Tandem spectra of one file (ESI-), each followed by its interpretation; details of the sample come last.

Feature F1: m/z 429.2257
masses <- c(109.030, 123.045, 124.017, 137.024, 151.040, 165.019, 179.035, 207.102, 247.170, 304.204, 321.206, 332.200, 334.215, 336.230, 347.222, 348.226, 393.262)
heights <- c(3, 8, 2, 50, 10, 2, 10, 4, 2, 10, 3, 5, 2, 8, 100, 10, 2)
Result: Fragments with one fitting formula: 123.045 C7H7O2-. Collision energy 27.5.

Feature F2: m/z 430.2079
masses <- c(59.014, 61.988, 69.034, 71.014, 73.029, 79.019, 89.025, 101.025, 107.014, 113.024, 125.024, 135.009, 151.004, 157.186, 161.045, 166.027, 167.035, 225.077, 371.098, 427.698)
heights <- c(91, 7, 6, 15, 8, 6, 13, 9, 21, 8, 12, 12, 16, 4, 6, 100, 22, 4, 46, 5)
label <- c("C2H3O2-", NA, "C4H5O-", "C3H3O2-", "C3H5O2-", "C5H3O-", "C3H5O3-", "C4H5O3-", NA, "C5H5O3-", "C6H5O3-", NA, NA, NA, "C6H9O5-", "C8H6O4-•", "C8H7O4-", "C11H13O5-", NA, NA)
Result: Best ion formula, uncertain: C20H32NO9-. Estimated probability 0.64. Collision energy 27.5.

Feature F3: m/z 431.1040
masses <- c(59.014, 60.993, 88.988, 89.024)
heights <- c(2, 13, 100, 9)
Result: Candidate ion formulas, none certain: C14H23O15- (score 0.84, explains 95%); C18H25O8P2- (score 0.12, explains 95%). Under C14H23O15-: fragments: 89.024 C3H5O3-, 88.988 C2HO4-, 60.993 CHO3-. Collision energy 27.5.

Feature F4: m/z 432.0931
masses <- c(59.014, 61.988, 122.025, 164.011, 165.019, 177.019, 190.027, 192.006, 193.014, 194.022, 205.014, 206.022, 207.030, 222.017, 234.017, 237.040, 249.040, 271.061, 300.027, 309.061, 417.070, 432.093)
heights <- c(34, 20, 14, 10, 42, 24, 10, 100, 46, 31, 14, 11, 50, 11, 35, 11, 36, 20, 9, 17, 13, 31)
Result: Candidate ion formulas, none certain: C20H18NO10- (score 0.79, explains 100%). Under C20H18NO10-: fragments: 309.061 C14H13O8-, 271.061 C15H11O5-, 249.040 C12H9O6-, 237.040 C11H9O6-, 207.030 C10H7O5-, 193.014 C9H5O5-, 177.019 C9H5O4-, 165.019 C8H5O4-, 122.025 C6H4NO2-, 59.014 C2H3O2-. Collision energy 27.5.

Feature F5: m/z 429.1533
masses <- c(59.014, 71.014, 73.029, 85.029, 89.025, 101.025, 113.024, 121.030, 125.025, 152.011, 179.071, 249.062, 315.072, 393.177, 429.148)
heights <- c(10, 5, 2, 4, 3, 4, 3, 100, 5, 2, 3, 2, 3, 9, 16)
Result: Candidate ion formulas, none certain: C16H30O11P- (score 0.77, explains 84%). Under C16H30O11P-: fragments: 125.025 C6H5O3-, 121.030 C7H5O2-, 71.014 C3H3O2-, 59.014 C2H3O2-. Collision energy 27.5.

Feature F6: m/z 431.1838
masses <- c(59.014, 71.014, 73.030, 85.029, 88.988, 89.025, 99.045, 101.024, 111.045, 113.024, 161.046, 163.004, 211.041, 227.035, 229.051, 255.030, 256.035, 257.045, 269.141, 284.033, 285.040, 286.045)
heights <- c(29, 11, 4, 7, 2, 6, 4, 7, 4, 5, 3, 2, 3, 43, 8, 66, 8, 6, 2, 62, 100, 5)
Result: Fragments with one fitting formula: 101.024 C4H5O3-, 89.025 C3H5O3-, 85.029 C4H5O2-, 71.014 C3H3O2-, 59.014 C2H3O2-. Candidate ion formulas, none certain: C22H27N2O7- (score 0.09, explains 91%). Collision energy 27.5.

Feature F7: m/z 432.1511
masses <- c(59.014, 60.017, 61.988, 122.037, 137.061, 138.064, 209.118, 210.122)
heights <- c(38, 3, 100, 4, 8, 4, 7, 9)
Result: Fragments with one fitting formula: 137.061 C8H9O2-, 59.014 C2H3O2-. Collision energy 27.5.

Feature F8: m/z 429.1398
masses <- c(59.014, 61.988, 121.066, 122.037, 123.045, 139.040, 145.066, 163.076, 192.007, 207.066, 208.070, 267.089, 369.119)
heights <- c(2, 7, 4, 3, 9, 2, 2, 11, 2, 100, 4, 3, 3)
label <- c(NA, NA, NA, NA, "C7H7O2-", NA, NA, "C10H11O2-", NA, "C11H11O4-", NA, NA, NA)
Result: C19H25O11-; most likely C19H26O11 as [M-H]-. No structure assigned. Estimated probability 0.86. Collision energy 27.5.

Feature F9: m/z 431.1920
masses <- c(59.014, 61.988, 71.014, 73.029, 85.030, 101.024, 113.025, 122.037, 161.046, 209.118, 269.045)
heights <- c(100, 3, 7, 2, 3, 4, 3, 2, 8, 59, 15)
label <- c("C2H3O2-", NA, "C3H3O2-", NA, NA, NA, NA, NA, "C6H9O5-", "C12H17O3-", NA)
Result: C20H31O10-; most likely C18H28O8 as [M+CH3COO]-. No structure assigned. Estimated probability 0.84. Collision energy 27.5.

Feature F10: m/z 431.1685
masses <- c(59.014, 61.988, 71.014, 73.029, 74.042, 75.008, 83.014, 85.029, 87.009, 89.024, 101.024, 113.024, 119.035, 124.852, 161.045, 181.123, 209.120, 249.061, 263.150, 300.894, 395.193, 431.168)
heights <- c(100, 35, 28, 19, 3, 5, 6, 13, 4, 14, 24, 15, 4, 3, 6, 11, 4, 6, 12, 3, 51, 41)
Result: Losses from the precursor: HCl to 395.193. Fragments with one fitting formula: 113.024 C5H5O3-, 101.024 C4H5O3-, 89.024 C3H5O3-, 85.029 C4H5O2-, 83.014 C4H3O2-, 73.029 C3H5O2-, 71.014 C3H3O2-, 59.014 C2H3O2-. Collision energy 27.5.

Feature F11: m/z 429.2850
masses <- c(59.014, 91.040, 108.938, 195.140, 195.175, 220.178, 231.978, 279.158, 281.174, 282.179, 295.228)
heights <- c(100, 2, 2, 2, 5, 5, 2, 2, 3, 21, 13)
label <- c("C2H3O2-", NA, NA, NA, "C13H23O-", NA, NA, NA, NA, NA, "C18H31O3-")
Result: Best ion formula, uncertain: C23H41O7-. Estimated probability 0.67. Collision energy 27.5.

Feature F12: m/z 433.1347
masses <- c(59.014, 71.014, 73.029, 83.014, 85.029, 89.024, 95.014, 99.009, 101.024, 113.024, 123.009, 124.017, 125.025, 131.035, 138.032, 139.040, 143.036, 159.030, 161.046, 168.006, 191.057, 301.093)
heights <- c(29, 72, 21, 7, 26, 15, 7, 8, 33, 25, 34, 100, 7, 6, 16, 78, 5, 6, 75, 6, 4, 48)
label <- c("C2H3O2-", "C3H3O2-", "C3H5O2-", "C4H3O2-", "C4H5O2-", "C3H5O3-", "C5H3O2-", "C4H3O3-", "C4H5O3-", "C5H5O3-", NA, "C6H4O3-•", "C6H5O3-", "C5H7O4-", "C7H6O3-•", "C7H7O3-", "C6H7O4-", "C6H7O5-", "C6H9O5-", NA, NA, "C13H17O8-")
Result: [M-H]- of C18H26O12; a weak lead is COc1cc(OC2OC(CO)C(O)C(O)C2OC2OCC(O)(CO)C2O)ccc1O or something close to it. Class: Organooxygen compounds. Estimated probability 0.52. Collision energy 27.5.
Ranked candidates for C18H26O12 [M-H]-: COc1cc(OC2OC(CO)C(O)C(O)C2OC2OCC(O)(CO)C2O)ccc1O 0.20; not listed 0.80

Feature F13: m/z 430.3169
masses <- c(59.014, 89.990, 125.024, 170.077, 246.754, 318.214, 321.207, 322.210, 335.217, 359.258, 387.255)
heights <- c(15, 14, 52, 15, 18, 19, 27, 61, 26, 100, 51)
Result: Fragments with one fitting formula: 125.024 C6H5O3-, 59.014 C2H3O2-. Collision energy 27.5.

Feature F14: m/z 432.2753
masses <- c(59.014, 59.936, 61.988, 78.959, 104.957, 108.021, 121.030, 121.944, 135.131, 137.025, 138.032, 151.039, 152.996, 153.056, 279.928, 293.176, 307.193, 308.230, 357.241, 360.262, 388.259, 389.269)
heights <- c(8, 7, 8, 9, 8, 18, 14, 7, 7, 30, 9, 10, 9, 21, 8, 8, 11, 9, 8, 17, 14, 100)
label <- c("C2H3O2-", NA, NA, NA, NA, "C6H4O2-•", "C7H5O2-", NA, NA, "C7H5O3-", NA, "C8H7O3-", NA, "C8H9O3-", NA, "C17H25O4-", NA, NA, NA, NA, NA, "C24H37O4-")
Result: Best ion formula, uncertain: C25H38NO5-. Estimated probability 0.77. Collision energy 27.5.
Ranked candidates for C25H39NO5 [M-H]-: C=CC=CC(C)C(OC(N)=O)C(C)C(O)C(C)CC(C)=CC(C)C1OC(=O)C=CC1C 0.13; aspochalasin K, COC1C(O)CCC(C)=CC2C=C(C)C(C)C3C(CC(C)C)NC(=O)C23C(=O)CC1O 0.03; not listed 0.84

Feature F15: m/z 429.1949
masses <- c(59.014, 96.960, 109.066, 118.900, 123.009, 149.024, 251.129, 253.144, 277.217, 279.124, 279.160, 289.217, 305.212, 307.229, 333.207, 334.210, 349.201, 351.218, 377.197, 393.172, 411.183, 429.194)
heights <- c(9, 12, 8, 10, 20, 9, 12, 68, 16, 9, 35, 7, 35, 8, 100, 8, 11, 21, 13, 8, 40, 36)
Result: Fragments with one fitting formula: 109.066 C7H9O-, 59.014 C2H3O2-. Collision energy 27.5.

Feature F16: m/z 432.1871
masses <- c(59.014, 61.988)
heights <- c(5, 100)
label <- c("C2H3O2-", NA)
Result: Best ion formula, uncertain: C19H30NO10-. Estimated probability 0.78. Collision energy 27.5.

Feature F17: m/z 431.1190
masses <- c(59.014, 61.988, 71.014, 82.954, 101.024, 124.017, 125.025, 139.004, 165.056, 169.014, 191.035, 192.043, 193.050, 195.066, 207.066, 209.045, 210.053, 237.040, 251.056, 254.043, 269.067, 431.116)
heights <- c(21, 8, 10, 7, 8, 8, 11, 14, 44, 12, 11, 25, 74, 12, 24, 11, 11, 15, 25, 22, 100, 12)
label <- c("C2H3O2-", NA, "C3H3O2-", NA, "C4H5O3-", NA, "C6H5O3-", NA, "C9H9O3-", "C7H5O5-", "C10H7O4-", "C10H8O4-•", "C10H9O4-", "C10H11O4-", "C11H11O4-", "C10H9O5-", "C10H10O5-•", "C11H9O6-", "C12H11O6-", "C11H10O7-•", "C12H13O7-", "C18H23O12- (precursor)")
Result: [M-H]- of C18H24O12; a weak lead is Asperulosidic acid, CC(=O)OCC1=CC(O)C2C(C(=O)O)=COC(OC3OC(CO)C(O)C(O)C3O)C12 or something close to it. Class: Prenol lipids. Estimated probability 0.52. Collision energy 27.5.
Ranked candidates for C18H24O12 [M-H]-: Asperulosidic acid, CC(=O)OCC1=CC(O)C2C(C(=O)O)=COC(OC3OC(CO)C(O)C(O)C3O)C12 0.43; Griselinoside, COC(=O)C1=COC(OC2OC(CO)C(O)C(O)C2O)C2C(C(=O)OC)CC(=O)C12 0.11; not listed 0.46

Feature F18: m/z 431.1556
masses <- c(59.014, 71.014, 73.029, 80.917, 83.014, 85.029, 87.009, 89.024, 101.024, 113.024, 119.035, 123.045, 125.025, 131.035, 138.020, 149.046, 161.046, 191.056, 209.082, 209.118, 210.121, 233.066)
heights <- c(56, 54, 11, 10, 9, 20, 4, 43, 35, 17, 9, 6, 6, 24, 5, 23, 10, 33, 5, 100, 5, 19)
label <- c("C2H3O2-", "C3H3O2-", "C3H5O2-", NA, "C4H3O2-", "C4H5O2-", "C3H3O3-", "C3H5O3-", "C4H5O3-", "C5H5O3-", "C4H7O4-", "C7H7O2-", "C6H5O3-", "C5H7O4-", NA, "C5H9O5-", "C6H9O5-", "C7H11O6-", "C11H13O4-", "C12H17O3-", NA, "C9H13O7-")
Result: Likely osmanthuside H, OCC1(O)COC(OCC2OC(OCCc3ccc(O)cc3)C(O)C(O)C2O)C1O or a close isomer (C19H28O11, [M-H]-). Class: Phenols. Estimated probability 0.87. Collision energy 27.5.
Ranked candidates for C19H28O11 [M-H]-: osmanthuside H, OCC1(O)COC(OCC2OC(OCCc3ccc(O)cc3)C(O)C(O)C2O)C1O 0.35; not listed 0.65

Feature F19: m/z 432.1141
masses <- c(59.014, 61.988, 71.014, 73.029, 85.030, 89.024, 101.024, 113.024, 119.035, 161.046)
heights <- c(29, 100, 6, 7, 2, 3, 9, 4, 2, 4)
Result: Candidate ion formulas, none certain: C17H22NO12- (score 0.87, explains 97%). Under C17H22NO12-: main product ions: 113.024 C5H5O3-, 101.024 C4H5O3-, 73.029 C3H5O2-, 71.014 C3H3O2-, 59.014 C2H3O2-. Collision energy 27.5.

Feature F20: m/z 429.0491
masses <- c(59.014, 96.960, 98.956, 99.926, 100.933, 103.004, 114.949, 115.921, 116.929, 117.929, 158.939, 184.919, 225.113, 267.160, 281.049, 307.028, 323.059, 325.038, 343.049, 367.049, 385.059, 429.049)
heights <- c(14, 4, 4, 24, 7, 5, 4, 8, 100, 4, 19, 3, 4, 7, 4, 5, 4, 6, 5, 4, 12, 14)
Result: Losses from the precursor: CO2 to 385.059. Fragments with one fitting formula: 59.014 C2H3O2-. Collision energy 27.5.

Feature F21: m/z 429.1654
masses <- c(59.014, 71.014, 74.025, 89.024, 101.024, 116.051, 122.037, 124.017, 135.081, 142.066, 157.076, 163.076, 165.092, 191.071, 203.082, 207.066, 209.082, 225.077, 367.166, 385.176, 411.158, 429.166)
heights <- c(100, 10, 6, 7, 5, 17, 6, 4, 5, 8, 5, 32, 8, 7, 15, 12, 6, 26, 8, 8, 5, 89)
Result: Fragments with one fitting formula: 142.066 C10H8N-, 135.081 C9H11O-, 116.051 C8H6N-, 101.024 C4H5O3-, 89.024 C3H5O3-, 74.025 C2H4NO2-, 71.014 C3H3O2-, 59.014 C2H3O2-. Candidate ion formulas, none certain: C22H25N2O7- (score 0.24, explains 97%). Collision energy 27.5.

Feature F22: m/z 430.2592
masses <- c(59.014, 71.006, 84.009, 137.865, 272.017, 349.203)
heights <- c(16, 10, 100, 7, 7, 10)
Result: Fragments with one fitting formula: 84.009 C3H2NO2-, 59.014 C2H3O2-. Candidate ion formulas, none certain: C25H36NO5- (score 0.42, explains 67%). Collision energy 27.5.

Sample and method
Organism listed for the study: Ardisia japonica
Instrument: Q Exactive
Title: Reference metabolome of Ardisia japonica, several tissues, redundant spectra removed
